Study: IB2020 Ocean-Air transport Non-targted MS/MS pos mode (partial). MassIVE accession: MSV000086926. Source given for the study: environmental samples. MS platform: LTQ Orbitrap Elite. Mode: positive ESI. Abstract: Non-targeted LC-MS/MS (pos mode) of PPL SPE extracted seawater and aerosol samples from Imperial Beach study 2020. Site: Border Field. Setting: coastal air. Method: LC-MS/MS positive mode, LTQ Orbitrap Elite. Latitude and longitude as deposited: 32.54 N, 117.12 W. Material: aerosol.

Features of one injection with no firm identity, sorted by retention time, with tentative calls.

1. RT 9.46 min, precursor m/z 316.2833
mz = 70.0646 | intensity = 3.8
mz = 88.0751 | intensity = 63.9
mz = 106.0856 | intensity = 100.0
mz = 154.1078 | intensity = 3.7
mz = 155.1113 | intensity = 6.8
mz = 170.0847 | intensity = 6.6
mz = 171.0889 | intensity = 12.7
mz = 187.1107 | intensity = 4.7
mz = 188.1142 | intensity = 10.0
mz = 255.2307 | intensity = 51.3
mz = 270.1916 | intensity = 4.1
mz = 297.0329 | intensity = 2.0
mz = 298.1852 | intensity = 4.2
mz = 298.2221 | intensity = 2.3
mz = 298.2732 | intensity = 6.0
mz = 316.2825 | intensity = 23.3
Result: Ion C18H38NO3+, likely [M+H]+ of C18H37NO3; structure open.
Peak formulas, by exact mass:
316.2825 precursor
298.2732 C18H36NO2+ (H2O lost)
255.2307 C16H31O2+ (C2H7NO lost)
106.0856 C4H12NO2+
88.0751 C4H10NO+
Structure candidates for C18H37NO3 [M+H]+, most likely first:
0.30 N,N-bis(2-hydroxyethyl)tetradecanamide, CCCCCCCCCCCCCC(=O)N(CCO)CCO
0.70 none of these

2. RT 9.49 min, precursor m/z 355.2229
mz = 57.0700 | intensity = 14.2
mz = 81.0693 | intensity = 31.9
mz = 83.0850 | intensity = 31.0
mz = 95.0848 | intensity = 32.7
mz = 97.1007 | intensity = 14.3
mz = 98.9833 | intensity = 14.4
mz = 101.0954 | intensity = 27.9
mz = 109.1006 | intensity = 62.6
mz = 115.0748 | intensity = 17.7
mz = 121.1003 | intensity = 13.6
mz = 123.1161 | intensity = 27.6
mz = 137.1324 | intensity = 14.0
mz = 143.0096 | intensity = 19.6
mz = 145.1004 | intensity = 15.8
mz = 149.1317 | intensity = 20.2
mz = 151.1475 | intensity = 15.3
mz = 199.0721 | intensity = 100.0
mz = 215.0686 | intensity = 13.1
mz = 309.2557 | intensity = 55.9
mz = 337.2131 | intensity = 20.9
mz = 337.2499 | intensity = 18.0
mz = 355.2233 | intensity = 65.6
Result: Ion C16H36O6P+, likely [M+H]+ of C16H35O6P; structure open. This scan alone may not settle the call.
Peak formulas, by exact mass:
355.2233 precursor
337.2131 C16H34O5P+ (H2O lost)
199.0721 C6H16O5P+ (C10H20O lost)
151.1475 C11H19+
149.1317 C11H17+
145.1004 C11H13+
143.0096 C2H8O5P+
137.1324 C10H17+
123.1161 C9H15+
121.1003 C9H13+
115.0748 C6H11O2+
109.1006 C8H13+
101.0954 C6H13O+
98.9833 H4O4P+
97.1007 C7H13+
95.0848 C7H11+
83.0850 C6H11+
81.0693 C6H9+
57.0700 C4H9+
Structure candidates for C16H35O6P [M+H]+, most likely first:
0.07 CCCCCCCCCCCCOP(=O)(O)OCCOCCO (in silico)
0.05 2-(2-dodecoxyethoxy)ethyl dihydrogen phosphate, CCCCCCCCCCCCOCCOCCOP(=O)(O)O
0.03 bis(2-hexoxyethyl) hydrogen phosphate, CCCCCCOCCOP(=O)(O)OCCOCCCCCC
0.85 none of these

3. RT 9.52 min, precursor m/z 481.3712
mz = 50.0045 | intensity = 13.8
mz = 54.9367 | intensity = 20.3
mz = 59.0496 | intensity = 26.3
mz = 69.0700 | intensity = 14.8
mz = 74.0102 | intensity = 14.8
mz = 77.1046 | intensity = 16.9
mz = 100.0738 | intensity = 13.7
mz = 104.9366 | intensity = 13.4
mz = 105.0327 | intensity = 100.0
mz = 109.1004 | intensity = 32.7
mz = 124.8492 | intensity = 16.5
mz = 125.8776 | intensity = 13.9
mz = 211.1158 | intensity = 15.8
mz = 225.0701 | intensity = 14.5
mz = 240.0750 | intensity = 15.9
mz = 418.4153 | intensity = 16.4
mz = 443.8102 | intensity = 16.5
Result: Ion C25H53O8+, likely [M+H]+ of C25H52O8; structure open. This scan alone may not settle the call.
Peak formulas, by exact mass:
211.1158 C8H19O6+
109.1004 C8H13+
105.0327 C7H5O+
69.0700 C5H9+
59.0496 C3H7O+
